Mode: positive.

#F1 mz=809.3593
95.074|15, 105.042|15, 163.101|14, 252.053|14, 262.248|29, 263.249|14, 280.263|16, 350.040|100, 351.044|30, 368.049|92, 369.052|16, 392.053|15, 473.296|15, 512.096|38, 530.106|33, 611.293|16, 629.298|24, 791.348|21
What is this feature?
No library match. No formula scored well. Neutral losses: H2O to 791.348, C6H12O6 to 629.298. It comes off at 5.1 min.

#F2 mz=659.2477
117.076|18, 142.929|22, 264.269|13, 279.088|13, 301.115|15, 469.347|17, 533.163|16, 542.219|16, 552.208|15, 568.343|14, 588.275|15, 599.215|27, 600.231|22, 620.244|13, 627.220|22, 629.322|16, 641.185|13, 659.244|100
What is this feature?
Ion formula probably C36H36N4NaO7+. This ion alone may not settle the call. It comes off at 7.9 min.

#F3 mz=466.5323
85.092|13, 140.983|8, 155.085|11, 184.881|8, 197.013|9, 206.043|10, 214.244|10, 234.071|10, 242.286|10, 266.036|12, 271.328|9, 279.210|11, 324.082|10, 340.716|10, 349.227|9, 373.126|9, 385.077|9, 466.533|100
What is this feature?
Ion formula probably C32H68N+. A better scan would help confirm this. It comes off at 9.2 min.

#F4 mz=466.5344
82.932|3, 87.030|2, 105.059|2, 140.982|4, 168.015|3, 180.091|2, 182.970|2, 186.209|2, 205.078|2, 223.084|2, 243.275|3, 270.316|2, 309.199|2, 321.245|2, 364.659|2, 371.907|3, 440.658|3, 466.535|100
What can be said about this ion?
Ion formula probably C32H68N+. It comes off at 9.3 min.

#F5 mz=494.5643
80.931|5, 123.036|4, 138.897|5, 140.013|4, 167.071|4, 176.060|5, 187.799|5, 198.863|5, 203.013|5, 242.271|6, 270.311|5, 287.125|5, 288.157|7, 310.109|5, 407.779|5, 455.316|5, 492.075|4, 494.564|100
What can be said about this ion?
Ion formula probably C34H72N+. A better scan would help confirm this. It comes off at 10.4 min.

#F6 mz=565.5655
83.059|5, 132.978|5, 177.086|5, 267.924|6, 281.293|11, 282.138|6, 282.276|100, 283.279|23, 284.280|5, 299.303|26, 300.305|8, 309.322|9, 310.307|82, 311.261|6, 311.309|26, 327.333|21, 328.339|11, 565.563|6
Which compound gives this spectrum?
The ion is C36H73N2O2+. A better scan would help confirm this. Much of the strong signal is not assigned to this ion. It comes off at 10.6 min.

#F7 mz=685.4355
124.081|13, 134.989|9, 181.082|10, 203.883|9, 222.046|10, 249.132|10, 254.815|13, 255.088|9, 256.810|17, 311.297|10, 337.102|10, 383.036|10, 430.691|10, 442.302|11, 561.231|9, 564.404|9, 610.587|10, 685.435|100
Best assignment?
Ion formula probably C42H63NaO4P+. This ion alone may not settle the call. It comes off at 11.1 min.

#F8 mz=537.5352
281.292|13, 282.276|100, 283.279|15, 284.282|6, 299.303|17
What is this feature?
Ion formula probably C34H69N2O2+. A better scan would help confirm this. Much of the strong signal is not assigned to this ion. It comes off at 12.2 min.

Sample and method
Study organism: Porites
Mass spectrometer: maXis
Method: maXis QTOF
Project: Coral Interface Metabolomics
Tags: Coral
Accession: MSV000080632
